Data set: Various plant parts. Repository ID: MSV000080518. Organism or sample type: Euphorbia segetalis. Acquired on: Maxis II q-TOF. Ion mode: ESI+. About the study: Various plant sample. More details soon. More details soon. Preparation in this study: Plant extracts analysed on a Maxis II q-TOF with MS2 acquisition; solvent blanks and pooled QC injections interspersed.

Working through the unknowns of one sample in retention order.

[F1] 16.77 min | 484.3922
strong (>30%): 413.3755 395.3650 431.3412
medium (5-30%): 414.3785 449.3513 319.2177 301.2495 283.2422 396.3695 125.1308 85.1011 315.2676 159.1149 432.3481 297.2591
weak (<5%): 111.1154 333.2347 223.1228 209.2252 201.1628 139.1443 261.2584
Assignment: Ion formula probably C29H55ClNO2+.
Peak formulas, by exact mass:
  85.1011 = C6H13+
  201.1628 = C15H21+
  209.2252 = C15H29+
  431.3412 = C29H48Cl+ loss of 2 H2O + NH3
  449.3513 = C29H50ClO+ loss of H2O + NH3

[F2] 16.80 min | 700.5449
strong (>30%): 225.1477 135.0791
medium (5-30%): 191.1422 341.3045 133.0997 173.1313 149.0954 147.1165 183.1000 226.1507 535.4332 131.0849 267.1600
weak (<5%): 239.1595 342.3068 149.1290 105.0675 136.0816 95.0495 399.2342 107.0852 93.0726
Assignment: Small ions: 173.1313 C13H17+, 147.1165 C11H15+, 131.0849 C10H11+.

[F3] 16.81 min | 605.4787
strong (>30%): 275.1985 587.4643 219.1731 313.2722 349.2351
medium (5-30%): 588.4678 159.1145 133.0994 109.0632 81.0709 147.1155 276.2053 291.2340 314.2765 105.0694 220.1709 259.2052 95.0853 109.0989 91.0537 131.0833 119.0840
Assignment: The ion is C37H65O6+. A better scan would help confirm this.
Peak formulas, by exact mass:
  91.0537 = C7H7+
  95.0853 = C7H11+
  105.0694 = C8H9+
  147.1155 = C11H15+
  219.1731 = C15H23O+
  259.2052 = C18H27O+
  313.2722 = C19H37O3+
  349.2351 = C21H33O4+
  587.4643 = C37H63O5+ loss of H2O

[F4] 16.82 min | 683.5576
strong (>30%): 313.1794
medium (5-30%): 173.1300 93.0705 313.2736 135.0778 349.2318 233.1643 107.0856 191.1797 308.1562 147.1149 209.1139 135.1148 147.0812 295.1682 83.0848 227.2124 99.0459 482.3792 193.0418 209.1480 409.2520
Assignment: Ion formula probably C39H75N2O7+. Another ion of the same compound would help confirm this.
Peak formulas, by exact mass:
  83.0848 = C6H11+
  93.0705 = C7H9+
  107.0856 = C8H11+
  191.1797 = C14H23+
  233.1643 = C14H21N2O+
  295.1682 = C20H23O2+
  313.1794 = C20H25O3+
  313.2736 = C19H37O3+
  349.2318 = C16H33N2O6+

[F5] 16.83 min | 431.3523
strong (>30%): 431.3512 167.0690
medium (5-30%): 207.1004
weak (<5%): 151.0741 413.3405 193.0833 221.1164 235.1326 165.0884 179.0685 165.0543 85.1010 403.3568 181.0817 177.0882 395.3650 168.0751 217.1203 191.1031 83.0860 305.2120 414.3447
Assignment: The ion is C28H47O3+. A better scan would help confirm this.
Ranked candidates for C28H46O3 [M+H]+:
  CC(=CCC1=C(O)C(C)=C(C)C(=O)C1=O)CCCC(C)CCCC(C)CCCC(C)C, p=10%
  CC1=C(C)C2=C(CCC(C)(CCCC(C)CCCC(C)CCCC(C)C)O2)C(=O)C1=O, p=3%
  Cc1c(O)cc2c(c1C)OC(C)(CCCC(C)CCCC(C)CCCC(C)C)CC2=O, p=3%
  not listed, p=84%
Peak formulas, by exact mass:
  85.1010 = C6H13+
  151.0741 = C9H11O2+
  165.0543 = C9H9O3+
  167.0690 = C9H11O3+
  207.1004 = C12H15O3+
  221.1164 = C13H17O3+
  235.1326 = C14H19O3+
  403.3568 = C27H47O2+ loss of CO
  413.3405 = C28H45O2+ loss of H2O
  431.3512 = precursor

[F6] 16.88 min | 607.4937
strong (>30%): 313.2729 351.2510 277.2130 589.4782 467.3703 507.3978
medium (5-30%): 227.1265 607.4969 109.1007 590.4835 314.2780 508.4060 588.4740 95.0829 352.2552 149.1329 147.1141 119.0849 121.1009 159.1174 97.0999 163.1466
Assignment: Ion formula probably C37H67O6+.
Peak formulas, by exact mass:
  109.1007 = C8H13+
  119.0849 = C9H11+
  149.1329 = C11H17+
  159.1174 = C12H15+
  227.1265 = C12H19O4+
  313.2729 = C19H37O3+
  351.2510 = C21H35O4+
  467.3703 = C28H51O5+
  607.4969 = precursor

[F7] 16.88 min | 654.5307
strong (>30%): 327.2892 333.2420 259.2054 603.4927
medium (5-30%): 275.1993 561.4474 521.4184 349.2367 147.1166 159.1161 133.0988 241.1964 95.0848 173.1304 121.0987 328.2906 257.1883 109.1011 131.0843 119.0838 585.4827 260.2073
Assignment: C38H72NO7+; most likely C38H68O7 as [M+NH4]+. No structure assigned.
Peak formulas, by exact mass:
  95.0848 = C7H11+
  109.1011 = C8H13+
  131.0843 = C10H11+
  147.1166 = C11H15+
  159.1161 = C12H15+
  257.1883 = C18H25O+
  259.2054 = C18H27O+
  275.1993 = C18H27O2+
  327.2892 = C20H39O3+
  333.2420 = C21H33O3+
  349.2367 = C21H33O4+
  521.4184 = C32H57O5+
  561.4474 = C35H61O5+ loss of C3H11NO2

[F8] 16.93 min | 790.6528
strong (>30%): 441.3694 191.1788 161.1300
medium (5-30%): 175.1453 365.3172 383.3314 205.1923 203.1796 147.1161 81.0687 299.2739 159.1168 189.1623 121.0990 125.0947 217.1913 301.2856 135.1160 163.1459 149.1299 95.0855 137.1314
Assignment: Small ions: 159.1168 C12H15+, 147.1161 C11H15+, 137.1314 C10H17+, 135.1160 C10H15+, 95.0855 C7H11+.

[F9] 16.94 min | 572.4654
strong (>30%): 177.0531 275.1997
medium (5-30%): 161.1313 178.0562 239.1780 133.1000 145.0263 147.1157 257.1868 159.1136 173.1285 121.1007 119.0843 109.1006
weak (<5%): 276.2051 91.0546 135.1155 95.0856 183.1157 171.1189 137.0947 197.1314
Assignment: Small ions: 161.1313 C12H17+, 147.1157 C11H15+, 109.1006 C8H13+.

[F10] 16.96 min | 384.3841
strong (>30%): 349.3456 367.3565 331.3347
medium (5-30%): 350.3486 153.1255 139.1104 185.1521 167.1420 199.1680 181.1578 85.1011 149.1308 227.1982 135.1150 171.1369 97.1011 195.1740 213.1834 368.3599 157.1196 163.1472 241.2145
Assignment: C24H50NO2+; most likely C24H46O2 as [M+NH4]+. No structure assigned.
Peak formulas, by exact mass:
  85.1011 = C6H13+
  97.1011 = C7H13+
  163.1472 = C12H19+
  167.1420 = C11H19O+
  171.1369 = C10H19O2+
  181.1578 = C12H21O+
  195.1740 = C13H23O+
  199.1680 = C12H23O2+
  213.1834 = C13H25O2+
  241.2145 = C15H29O2+
  331.3347 = C24H43+ loss of 2 H2O + NH3
  349.3456 = C24H45O+ loss of H2O + NH3
  367.3565 = C24H47O2+ loss of NH3

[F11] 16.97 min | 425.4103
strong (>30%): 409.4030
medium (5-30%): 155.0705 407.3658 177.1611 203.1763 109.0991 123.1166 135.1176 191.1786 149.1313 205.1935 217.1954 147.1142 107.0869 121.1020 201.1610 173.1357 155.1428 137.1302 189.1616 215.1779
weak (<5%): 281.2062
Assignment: Small ions: 155.1428 C10H19O+, 155.0705 C8H11O3+, 123.1166 C9H15+.

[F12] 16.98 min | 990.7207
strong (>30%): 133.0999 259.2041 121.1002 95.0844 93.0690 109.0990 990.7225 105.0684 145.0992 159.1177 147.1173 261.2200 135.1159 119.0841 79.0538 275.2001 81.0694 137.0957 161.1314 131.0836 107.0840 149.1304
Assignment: Small ions: 161.1314 C12H17+, 137.0957 C9H13O+, 135.1159 C10H15+, 93.0690 C7H9+, 81.0694 C6H9+, 79.0538 C6H7+.

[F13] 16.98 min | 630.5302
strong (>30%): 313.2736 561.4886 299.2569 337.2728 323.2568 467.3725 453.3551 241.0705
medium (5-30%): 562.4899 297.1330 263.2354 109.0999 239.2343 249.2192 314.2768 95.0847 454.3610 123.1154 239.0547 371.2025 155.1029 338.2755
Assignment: Ion formula probably C36H72NO7+.
Peak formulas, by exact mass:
  95.0847 = C7H11+
  109.0999 = C8H13+
  263.2354 = C18H31O+
  299.2569 = C18H35O3+
  313.2736 = C19H37O3+
  323.2568 = C20H35O3+
  337.2728 = C21H37O3+

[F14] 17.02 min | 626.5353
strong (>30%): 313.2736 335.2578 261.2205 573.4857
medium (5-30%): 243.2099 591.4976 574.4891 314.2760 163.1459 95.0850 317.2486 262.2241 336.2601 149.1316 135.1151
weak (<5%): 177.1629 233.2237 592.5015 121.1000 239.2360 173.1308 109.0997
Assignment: Ion formula probably C37H72NO6+.
Peak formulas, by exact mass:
  95.0850 = C7H11+
  149.1316 = C11H17+
  177.1629 = C13H21+
  243.2099 = C18H27+
  261.2205 = C18H29O+
  313.2736 = C19H37O3+
  335.2578 = C21H35O3+
  573.4857 = C37H65O4+ loss of 2 H2O + NH3
  591.4976 = C37H67O5+ loss of H2O + NH3

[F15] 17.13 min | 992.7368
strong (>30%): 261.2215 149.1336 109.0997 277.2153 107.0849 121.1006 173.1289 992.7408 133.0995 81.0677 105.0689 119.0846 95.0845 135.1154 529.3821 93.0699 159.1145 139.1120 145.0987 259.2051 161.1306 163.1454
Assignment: Ion formula probably C57H102NO12+.
Peak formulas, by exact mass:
  93.0699 = C7H9+
  95.0845 = C7H11+
  105.0689 = C8H9+
  107.0849 = C8H11+
  119.0846 = C9H11+
  139.1120 = C9H15O+
  259.2051 = C18H27O+
  261.2215 = C18H29O+
  277.2153 = C18H29O2+
  992.7408 = precursor

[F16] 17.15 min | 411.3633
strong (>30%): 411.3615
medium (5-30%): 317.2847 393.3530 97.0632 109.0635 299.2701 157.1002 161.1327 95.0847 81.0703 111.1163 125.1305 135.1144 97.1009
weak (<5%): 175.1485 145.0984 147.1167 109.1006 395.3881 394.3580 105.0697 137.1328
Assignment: Ion formula probably C29H47O+. A better scan would help confirm this.

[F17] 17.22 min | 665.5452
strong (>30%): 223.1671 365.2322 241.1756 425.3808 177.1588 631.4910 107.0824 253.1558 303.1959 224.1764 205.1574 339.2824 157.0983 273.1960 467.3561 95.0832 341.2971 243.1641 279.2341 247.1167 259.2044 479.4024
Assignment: Ion formula probably C39H73N2O6+. Another ion of the same compound would help confirm this.

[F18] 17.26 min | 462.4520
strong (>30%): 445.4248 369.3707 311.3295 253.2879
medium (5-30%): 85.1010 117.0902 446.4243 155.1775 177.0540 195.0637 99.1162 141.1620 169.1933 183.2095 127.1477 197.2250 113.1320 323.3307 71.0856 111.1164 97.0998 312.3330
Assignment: [M+NH4]+ of C27H56O4; a weak lead is 1-[1-(1-octadecoxypropan-2-yloxy)propan-2-yloxy]propan-2-ol, CCCCCCCCCCCCCCCCCCOCC(C)OCC(C)OCC(C)O or something close to it.
Ranked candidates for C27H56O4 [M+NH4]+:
  1-[1-(1-octadecoxypropan-2-yloxy)propan-2-yloxy]propan-2-ol, CCCCCCCCCCCCCCCCCCOCC(C)OCC(C)OCC(C)O, p=16%
  not listed, p=84%
Peak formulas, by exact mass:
  71.0856 = C5H11+
  85.1010 = C6H13+
  99.1162 = C7H15+
  111.1164 = C8H15+
  113.1320 = C8H17+
  117.0902 = C6H13O2+
  127.1477 = C9H19+
  183.2095 = C13H27+
  197.2250 = C14H29+
  253.2879 = C18H37+
  369.3707 = C24H49O2+ loss of C3H11NO2
  445.4248 = C27H57O4+ loss of NH3

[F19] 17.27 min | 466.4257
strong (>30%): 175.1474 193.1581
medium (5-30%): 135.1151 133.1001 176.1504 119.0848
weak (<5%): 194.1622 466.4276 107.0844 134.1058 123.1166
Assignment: C29H56NO3+; most likely C29H52O3 as [M+NH4]+. No structure assigned.
Ranked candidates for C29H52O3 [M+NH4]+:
  CCCCCCCCCCCCCCCC(=O)OC1CC(C)=C(CCC(C)=O)C(C)(C)C1 (in silico), p=11%
  not listed, p=89%
Peak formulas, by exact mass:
  119.0848 = C9H11+
  175.1474 = C13H19+
  193.1581 = C13H21O+
  466.4276 = precursor

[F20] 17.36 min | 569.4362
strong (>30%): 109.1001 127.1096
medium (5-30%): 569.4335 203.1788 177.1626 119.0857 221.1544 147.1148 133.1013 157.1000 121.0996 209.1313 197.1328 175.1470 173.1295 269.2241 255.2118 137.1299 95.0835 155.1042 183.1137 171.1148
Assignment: Small ions: 119.0857 C9H11+.

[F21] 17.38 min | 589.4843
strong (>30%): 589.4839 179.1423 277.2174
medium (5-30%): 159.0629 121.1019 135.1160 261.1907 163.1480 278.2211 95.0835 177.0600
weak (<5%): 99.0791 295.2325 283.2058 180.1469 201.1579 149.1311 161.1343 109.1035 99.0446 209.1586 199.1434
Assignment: Ion formula probably C37H65O5+.

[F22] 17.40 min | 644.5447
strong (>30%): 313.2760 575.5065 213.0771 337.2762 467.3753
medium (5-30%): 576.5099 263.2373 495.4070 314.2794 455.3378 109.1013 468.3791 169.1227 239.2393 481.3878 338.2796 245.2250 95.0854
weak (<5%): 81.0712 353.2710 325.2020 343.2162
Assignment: Ion formula probably C37H74NO7+.
